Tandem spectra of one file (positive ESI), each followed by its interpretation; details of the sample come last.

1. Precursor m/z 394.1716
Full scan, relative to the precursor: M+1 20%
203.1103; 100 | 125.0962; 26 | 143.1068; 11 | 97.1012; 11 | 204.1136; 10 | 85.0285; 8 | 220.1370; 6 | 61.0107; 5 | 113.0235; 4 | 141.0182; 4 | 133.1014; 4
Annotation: By mass alone: 143.1068 C8H15O2+, 125.0962 C8H13O+, 97.1012 C7H13+, 85.0285 C4H5O2+. tR 6.6 min. Energy setting: 35.

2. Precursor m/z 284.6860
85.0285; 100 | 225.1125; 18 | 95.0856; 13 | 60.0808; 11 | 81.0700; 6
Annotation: By mass alone: 81.0700 C6H9+, 60.0808 C3H10N+. tR 6.6 min. Energy setting: 35.

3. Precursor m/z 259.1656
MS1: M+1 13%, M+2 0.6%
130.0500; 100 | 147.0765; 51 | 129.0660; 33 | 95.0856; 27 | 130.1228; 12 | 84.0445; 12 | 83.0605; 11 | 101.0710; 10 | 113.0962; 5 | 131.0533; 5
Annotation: Tentatively 4-methylhexanoylglutamine, CCC(C)CCC(=O)NC(CCC(N)=O)C(=O)O or a related isomer (C12H22N2O4, [M+H]+). Likely class: Carboxylic acids and derivatives. Estimated probability 0.53. tR 6.6 min. Energy setting: 35.
Peaks: 83.0605 = C4H7N2+; 84.0445 = C4H6NO+; 95.0856 = C7H11+; 101.0710 = C4H9N2O+; 113.0962 = C7H13O+; 129.0660 = C5H9N2O2+; 130.0500 = C5H8NO3+; 130.1228 = C7H16NO+; 147.0765 = C5H11N2O3+
Possible structures for C12H22N2O4 [M+H]+ (probability): Gln-C7:0, CCCCCCC(=O)NC(CCC(N)=O)C(=O)O, p=0.30; 4-methylhexanoylglutamine, CCC(C)CCC(=O)NC(CCC(N)=O)C(=O)O, p=0.14; CC(C)CCCC(=O)NC(CCC(N)=O)C(=O)O (in silico), p=0.04; not listed, p=0.52

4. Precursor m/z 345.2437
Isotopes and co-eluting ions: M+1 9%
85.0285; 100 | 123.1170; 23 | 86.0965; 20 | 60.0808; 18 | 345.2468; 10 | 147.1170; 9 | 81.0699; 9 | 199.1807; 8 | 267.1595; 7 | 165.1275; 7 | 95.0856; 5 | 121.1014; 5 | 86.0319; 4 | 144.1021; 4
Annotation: By mass alone: 165.1275 C11H17O+, 147.1170 C11H15+, 123.1170 C9H15+, 86.0965 C5H12N+, 85.0285 C4H5O2+, 81.0699 C6H9+, 60.0808 C3H10N+. Possible markers: 86.0965 (leucine or isoleucine immonium), 85.0285 (the acylcarnitine marker). tR 6.6 min. Energy setting: 35.

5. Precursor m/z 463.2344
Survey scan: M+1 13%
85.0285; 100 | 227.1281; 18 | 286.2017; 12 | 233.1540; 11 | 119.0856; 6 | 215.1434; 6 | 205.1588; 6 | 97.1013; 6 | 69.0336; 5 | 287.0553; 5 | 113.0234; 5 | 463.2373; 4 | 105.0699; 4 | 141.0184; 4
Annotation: Ranked ion formulas (unconfirmed): C26H31N4O4+ (score 0.52, explains 86%). Top candidate: [M+H]+ of C26H30N4O4. If C26H31N4O4+: fragment formulas: 233.1540 C15H21O2+, 227.1281 C12H19O4+, 215.1434 C15H19O+, 205.1588 C14H21O+, 141.0184 C6H5O4+, 119.0856 C9H11+, 113.0234 C5H5O3+, 105.0699 C8H9+, 97.1013 C7H13+, 85.0285 C4H5O2+, 69.0336 C4H5O+. tR 6.6 min. Energy setting: 35.

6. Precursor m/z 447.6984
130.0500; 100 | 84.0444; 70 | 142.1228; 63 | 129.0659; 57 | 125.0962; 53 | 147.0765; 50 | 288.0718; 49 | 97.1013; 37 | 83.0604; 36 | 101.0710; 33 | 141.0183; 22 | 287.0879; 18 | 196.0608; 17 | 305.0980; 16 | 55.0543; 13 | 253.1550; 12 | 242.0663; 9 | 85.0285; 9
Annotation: By mass alone: 147.0765 C5H11N2O3+, 142.1228 C8H16NO+, 141.0183 C6H5O4+, 130.0500 C5H8NO3+, 129.0659 C5H9N2O2+, 125.0962 C8H13O+, 101.0710 C4H9N2O+, 97.1013 C7H13+, 85.0285 C4H5O2+, 84.0444 C4H6NO+, 83.0604 C4H7N2+, 55.0543 C4H7+. Possible markers: 84.0444 (glutamate or glutamine fragment). tR 6.6 min. Energy setting: 35.

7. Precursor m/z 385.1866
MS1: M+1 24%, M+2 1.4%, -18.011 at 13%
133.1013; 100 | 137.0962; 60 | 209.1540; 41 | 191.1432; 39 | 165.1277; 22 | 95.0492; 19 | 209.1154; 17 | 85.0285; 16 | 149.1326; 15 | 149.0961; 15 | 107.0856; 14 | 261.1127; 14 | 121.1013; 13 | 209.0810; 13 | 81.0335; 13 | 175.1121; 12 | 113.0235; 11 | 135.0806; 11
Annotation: Ion C19H29O8+, likely [M+H]+ of C19H28O8; structure open. Likely class: Fatty Acyls. Estimated probability 0.87. tR 6.6 min. Energy setting: 35.
Peaks: 81.0335 = C5H5O+; 85.0285 = C4H5O2+; 95.0492 = C6H7O+; 107.0856 = C8H11+; 113.0235 = C5H5O3+; 121.1013 = C9H13+; 133.1013 = C10H13+; 135.0806 = C9H11O+; 137.0962 = C9H13O+; 149.0961 = C10H13O+; 149.1326 = C11H17+; 165.1277 = C11H17O+; 175.1121 = C12H15O+; 191.1432 = C13H19O+; 209.0810 = C11H13O4+; 209.1540 = C13H21O2+
Possible structures for C19H28O8 [M+H]+ (probability): CC1=CC(=O)CC(C)(C)C1C=CC(C)OC1OC(C(=O)O)C(O)C(O)C1O (in silico), p=0.13; not listed, p=0.87

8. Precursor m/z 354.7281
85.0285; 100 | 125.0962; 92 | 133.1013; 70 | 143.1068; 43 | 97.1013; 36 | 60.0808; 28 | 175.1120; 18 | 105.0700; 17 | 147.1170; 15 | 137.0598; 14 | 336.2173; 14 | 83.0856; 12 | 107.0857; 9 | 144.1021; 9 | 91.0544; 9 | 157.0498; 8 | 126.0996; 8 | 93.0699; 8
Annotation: By mass alone: 147.1170 C11H15+, 144.1021 C7H14NO2+, 143.1068 C8H15O2+, 137.0598 C8H9O2+, 133.1013 C10H13+, 125.0962 C8H13O+, 107.0857 C8H11+, 105.0700 C8H9+, 97.1013 C7H13+, 93.0699 C7H9+, 91.0544 C7H7+, 85.0285 C4H5O2+, 83.0856 C6H11+, 60.0808 C3H10N+. Possible markers: 85.0285 (the acylcarnitine marker). tR 6.7 min. Energy setting: 35.

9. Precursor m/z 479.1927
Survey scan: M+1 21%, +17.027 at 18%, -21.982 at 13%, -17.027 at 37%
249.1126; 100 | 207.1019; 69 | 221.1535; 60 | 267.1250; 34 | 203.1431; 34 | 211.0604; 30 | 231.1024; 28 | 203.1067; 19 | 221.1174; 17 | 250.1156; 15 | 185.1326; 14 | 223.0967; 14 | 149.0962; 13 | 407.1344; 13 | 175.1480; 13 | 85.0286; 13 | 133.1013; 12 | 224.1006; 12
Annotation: By mass alone: 149.0962 C10H13O+, 133.1013 C10H13+, 85.0286 C4H5O2+. Ranked ion formulas (unconfirmed): C25H27N4O6+ (score 0.19, explains 91%). tR 6.7 min. Energy setting: 35.

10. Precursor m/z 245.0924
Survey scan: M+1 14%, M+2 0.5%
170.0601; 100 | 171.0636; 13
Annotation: Ion C13H13N2O3+, likely [M+H]+ of C13H12N2O3; structure open. Likely class: Carboxylic acids and derivatives. Estimated probability 0.99. tR 6.7 min. Energy setting: 35.
Peaks: 170.0601 = C11H8NO+ (C2H5NO2 lost)
Possible structures for C13H12N2O3 [M+H]+ (probability): 2-[3-(1H-indol-2-yl)prop-2-enoylamino]acetic acid, O=C(O)CNC(=O)C=Cc1cc2ccccc2[nH]1, p=0.21; Indolyl-3-acryloylglycine, O=C(O)CNC(=O)C=Cc1c[nH]c2ccccc12, p=0.19; not listed, p=0.60

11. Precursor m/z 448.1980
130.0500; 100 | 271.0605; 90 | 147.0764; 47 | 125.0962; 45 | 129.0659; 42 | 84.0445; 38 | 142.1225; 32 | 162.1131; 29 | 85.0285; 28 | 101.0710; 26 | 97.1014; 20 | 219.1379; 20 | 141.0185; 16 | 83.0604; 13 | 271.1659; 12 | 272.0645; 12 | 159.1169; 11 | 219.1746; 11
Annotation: By mass alone: 162.1131 C7H16NO3+, 159.1169 C12H15+, 147.0764 C5H11N2O3+, 142.1225 C8H16NO+, 141.0185 C6H5O4+, 130.0500 C5H8NO3+, 129.0659 C5H9N2O2+, 125.0962 C8H13O+, 101.0710 C4H9N2O+, 97.1014 C7H13+, 85.0285 C4H5O2+, 84.0445 C4H6NO+, 83.0604 C4H7N2+. Possible markers: 84.0445 (glutamate or glutamine fragment). The spectrum may be mixed. tR 6.7 min. Energy setting: 35.

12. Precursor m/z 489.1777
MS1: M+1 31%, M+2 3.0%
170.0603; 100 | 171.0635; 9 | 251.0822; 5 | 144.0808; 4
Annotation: Ion formula probably C26H25N4O6+. Likely class: Carboxylic acids and derivatives. Estimated probability 0.81. tR 6.7 min. Energy setting: 35.
Peaks: 144.0808 = C10H10N+; 170.0603 = C11H8NO+; 251.0822 = C15H11N2O2+

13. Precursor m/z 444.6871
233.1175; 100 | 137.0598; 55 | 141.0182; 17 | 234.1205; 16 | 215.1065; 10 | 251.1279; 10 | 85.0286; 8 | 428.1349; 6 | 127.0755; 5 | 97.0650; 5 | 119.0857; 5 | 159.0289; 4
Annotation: By mass alone: 141.0182 C6H5O4+, 137.0598 C8H9O2+, 127.0755 C7H11O2+, 85.0286 C4H5O2+. tR 6.7 min. Energy setting: 35.

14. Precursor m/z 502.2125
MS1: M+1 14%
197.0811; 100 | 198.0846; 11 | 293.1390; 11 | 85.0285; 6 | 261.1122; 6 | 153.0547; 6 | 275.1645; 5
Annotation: By mass alone: 153.0547 C8H9O3+, 85.0285 C4H5O2+. tR 6.7 min. Energy setting: 35.

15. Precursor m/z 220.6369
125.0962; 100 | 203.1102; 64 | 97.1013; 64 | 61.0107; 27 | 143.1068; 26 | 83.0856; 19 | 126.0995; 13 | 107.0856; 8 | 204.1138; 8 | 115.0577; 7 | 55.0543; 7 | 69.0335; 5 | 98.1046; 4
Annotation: No confident match or formula. tR 6.8 min. Energy setting: 35.

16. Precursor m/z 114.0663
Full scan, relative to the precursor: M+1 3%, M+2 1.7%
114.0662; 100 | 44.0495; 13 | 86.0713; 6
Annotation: [M+H]+ of C4H7N3O, probably Creatinine, CN1CC(=O)NC1=N. Estimated probability 0.85. tR 6.8 min. Energy setting: 35.
Peaks: 44.0495 = C2H6N+ (C2H2N2O lost); 86.0713 = C3H8N3+ (CO lost); 114.0662 = C4H8N3O+ precursor
Possible structures for C4H7N3O [M+H]+ (probability): Creatinine, CN1CC(=O)NC1=N, p=0.85; not listed, p=0.15

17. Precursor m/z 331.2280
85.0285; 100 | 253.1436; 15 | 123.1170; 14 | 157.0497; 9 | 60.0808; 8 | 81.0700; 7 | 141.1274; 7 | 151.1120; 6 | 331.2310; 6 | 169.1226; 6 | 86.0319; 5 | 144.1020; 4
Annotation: By mass alone: 169.1226 C10H17O2+, 151.1120 C10H15O+, 141.1274 C9H17O+, 123.1170 C9H15+, 85.0285 C4H5O2+, 81.0700 C6H9+, 60.0808 C3H10N+. Possible markers: 85.0285 (the acylcarnitine marker). Ranked ion formulas (unconfirmed): C21H31O3+ (score 0.11, explains 65%). tR 6.8 min. Energy setting: 35.

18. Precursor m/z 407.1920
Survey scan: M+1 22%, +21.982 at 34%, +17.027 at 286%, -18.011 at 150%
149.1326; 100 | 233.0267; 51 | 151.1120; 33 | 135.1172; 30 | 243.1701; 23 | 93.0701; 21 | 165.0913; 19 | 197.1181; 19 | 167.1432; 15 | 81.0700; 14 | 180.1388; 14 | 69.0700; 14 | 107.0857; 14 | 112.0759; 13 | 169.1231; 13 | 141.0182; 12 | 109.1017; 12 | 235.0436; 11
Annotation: Ion C18H31O10+, likely [M+H]+ of C18H30O10; structure open. Estimated probability 0.78. tR 6.8 min. Energy setting: 35.
Peaks: 69.0700 = C5H9+; 81.0700 = C6H9+; 93.0701 = C7H9+; 107.0857 = C8H11+; 109.1017 = C8H13+; 135.1172 = C10H15+; 141.0182 = C6H5O4+; 149.1326 = C11H17+; 151.1120 = C10H15O+; 165.0913 = C10H13O2+; 167.1432 = C11H19O+; 169.1231 = C10H17O2+; 197.1181 = C11H17O3+

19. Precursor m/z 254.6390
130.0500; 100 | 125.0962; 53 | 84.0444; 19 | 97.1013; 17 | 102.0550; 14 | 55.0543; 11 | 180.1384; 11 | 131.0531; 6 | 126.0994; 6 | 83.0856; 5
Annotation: Not annotated. tR 6.8 min. Energy setting: 35.

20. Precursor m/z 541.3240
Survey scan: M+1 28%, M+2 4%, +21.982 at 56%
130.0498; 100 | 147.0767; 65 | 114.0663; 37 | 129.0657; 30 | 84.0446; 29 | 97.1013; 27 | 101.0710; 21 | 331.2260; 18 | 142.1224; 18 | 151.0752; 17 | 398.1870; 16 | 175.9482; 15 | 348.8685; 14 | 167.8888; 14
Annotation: A weak lead: FA 8:1 amide of glutamine, C13H22N2O4, [2M+H]+. This ion alone may not settle the call. Estimated probability 0.59. tR 6.8 min. Energy setting: 35.
Peaks: 84.0446 = C4H6NO+; 97.1013 = C7H13+; 101.0710 = C4H9N2O+; 114.0663 = C4H8N3O+; 129.0657 = C5H9N2O2+; 130.0498 = C5H8NO3+; 142.1224 = C8H16NO+; 147.0767 = C5H11N2O3+; 151.0752 = C9H11O2+; 331.2260 = C19H29N3O2+•

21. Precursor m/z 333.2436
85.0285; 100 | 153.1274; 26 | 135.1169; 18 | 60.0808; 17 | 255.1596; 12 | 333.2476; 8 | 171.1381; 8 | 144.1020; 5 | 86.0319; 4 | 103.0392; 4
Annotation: By mass alone: 171.1381 C10H19O2+, 153.1274 C10H17O+, 135.1169 C10H15+, 85.0285 C4H5O2+, 60.0808 C3H10N+. Possible markers: 85.0285 (the acylcarnitine marker). tR 6.8 min. Energy setting: 35.

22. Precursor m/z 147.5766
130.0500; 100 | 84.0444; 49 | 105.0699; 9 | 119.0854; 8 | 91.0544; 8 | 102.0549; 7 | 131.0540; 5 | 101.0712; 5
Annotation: No annotation. tR 6.8 min. Energy setting: 35.

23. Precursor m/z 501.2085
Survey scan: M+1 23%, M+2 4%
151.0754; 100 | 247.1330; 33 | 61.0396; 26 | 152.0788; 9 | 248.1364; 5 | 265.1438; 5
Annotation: Ranked ion formulas (unconfirmed): C22H33N2O11+ (score 0.85, explains 89%). If C22H33N2O11+: fragments: 265.1438 C15H21O4+, 247.1330 C15H19O3+, 151.0754 C9H11O2+. tR 6.9 min. Energy setting: 35.

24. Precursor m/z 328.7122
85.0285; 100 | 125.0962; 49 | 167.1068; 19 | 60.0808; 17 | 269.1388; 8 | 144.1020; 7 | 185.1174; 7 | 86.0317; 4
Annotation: By mass alone: 125.0962 C8H13O+, 85.0285 C4H5O2+, 60.0808 C3H10N+. Possible markers: 85.0285 (the acylcarnitine marker). tR 6.9 min. Energy setting: 35.

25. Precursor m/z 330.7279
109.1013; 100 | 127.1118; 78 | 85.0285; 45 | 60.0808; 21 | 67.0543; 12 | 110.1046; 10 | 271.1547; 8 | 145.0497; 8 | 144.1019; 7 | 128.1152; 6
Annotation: By mass alone: 127.1118 C8H15O+, 109.1013 C8H13+, 85.0285 C4H5O2+, 67.0543 C5H7+, 60.0808 C3H10N+. Possible markers: 85.0285 (the acylcarnitine marker). tR 6.9 min. Energy setting: 35.

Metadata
MS platform: Thermo Orbitrap Exploris 480
Preparation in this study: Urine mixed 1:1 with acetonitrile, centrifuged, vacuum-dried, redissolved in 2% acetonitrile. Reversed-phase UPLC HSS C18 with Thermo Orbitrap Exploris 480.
Run type: pooled QC
Sample: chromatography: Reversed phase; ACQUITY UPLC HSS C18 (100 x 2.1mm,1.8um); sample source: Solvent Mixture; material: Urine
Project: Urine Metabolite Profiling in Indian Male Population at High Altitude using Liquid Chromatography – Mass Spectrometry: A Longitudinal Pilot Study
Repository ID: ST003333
